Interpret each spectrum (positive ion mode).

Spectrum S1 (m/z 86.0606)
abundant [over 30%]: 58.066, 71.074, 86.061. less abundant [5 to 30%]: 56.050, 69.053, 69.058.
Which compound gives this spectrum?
Ion formula probably C4H8NO+. Estimated probability 0.61. Eluted at 16.9 min.
Fragment ions: 56.050 C3H6N+ loss of CH2O; 58.066 C3H8N+ loss of CO; 86.061 precursor

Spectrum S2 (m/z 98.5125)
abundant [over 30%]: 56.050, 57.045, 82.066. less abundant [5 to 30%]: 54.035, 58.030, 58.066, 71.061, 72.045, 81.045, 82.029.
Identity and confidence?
Not annotated. Eluted at 17.0 min.

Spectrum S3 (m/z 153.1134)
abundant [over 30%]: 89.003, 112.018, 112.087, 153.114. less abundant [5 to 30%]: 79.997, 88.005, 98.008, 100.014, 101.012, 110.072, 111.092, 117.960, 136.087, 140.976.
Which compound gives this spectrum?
Ion formula probably C7H13N4+. Eluted at 17.0 min.

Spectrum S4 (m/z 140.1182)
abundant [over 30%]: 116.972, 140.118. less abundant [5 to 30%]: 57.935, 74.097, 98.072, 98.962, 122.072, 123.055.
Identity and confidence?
Ion formula probably C7H14N3+. Some main peaks are unassigned, so the spectrum may be mixed. Eluted at 17.0 min.

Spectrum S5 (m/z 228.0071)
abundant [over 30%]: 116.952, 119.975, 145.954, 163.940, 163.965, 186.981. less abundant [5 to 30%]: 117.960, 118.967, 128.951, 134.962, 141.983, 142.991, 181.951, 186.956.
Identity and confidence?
Likely inorganic or metal-containing ion. Estimated probability 0.80. Eluted at 17.0 min.

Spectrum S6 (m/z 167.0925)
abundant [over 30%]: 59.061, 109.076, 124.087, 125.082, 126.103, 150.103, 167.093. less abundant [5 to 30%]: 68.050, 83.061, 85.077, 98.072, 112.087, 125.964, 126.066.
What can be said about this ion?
Likely formula C7H10N4O ([M+H]+, ion C7H11N4O+). Estimated probability 0.87. Eluted at 17.0 min.
Fragment ions: 59.061 C2H7N2+; 68.050 C4H6N+ loss of C3H5N3O; 83.061 C4H7N2+ loss of C3H4N2O; 85.077 C4H9N2+ loss of C3H2N2O; 98.072 C4H8N3+ loss of C3H3NO; 109.076 C6H9N2+ loss of CH2N2O; 112.087 C5H10N3+ loss of C2HNO; 124.087 C6H10N3+ loss of HNCO; 125.082 C5H9N4+ loss of C2H2O; 126.066 C5H8N3O+ loss of C2H3N; 167.093 precursor
Structure candidates for C7H10N4O [M+H]+, most likely first: N-(4-amino-2-methylpyrimidin-5-yl)acetamide, CC(=O)Nc1cnc(C)nc1N 0.35; 4-amino-5-formamidomethyl-2-methylpyrimidine, Cc1ncc(CNC=O)c(N)n1 0.04; not listed 0.61

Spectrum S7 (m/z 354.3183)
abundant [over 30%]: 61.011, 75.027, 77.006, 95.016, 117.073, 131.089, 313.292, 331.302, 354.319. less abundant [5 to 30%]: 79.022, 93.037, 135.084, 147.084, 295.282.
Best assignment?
Unassigned. Eluted at 17.0 min.

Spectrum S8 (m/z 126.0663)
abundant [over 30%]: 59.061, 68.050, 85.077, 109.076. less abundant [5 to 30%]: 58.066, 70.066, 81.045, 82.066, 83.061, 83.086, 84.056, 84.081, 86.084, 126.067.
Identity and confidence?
Likely formula C5H7N3O ([M+H]+, ion C5H8N3O+). Estimated probability 0.78. Eluted at 17.0 min.
Fragment ions: 58.066 C3H8N+ loss of C2N2O; 59.061 C2H7N2+ loss of C3HNO; 68.050 C4H6N+ loss of CH2N2O; 70.066 C4H8N+ loss of CN2O; 81.045 C4H5N2+ loss of CH3NO; 83.061 C4H7N2+ loss of HNCO; 84.056 C3H6N3+ loss of C2H2O; 126.067 precursor

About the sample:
Organism: Gossypium
Instrument: Q Exactive
Preparation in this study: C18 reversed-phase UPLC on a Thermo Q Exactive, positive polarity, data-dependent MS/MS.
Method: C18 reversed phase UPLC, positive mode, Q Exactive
Material: cotton leaves
Data set: Massive Cotton pos gutcontent faeces
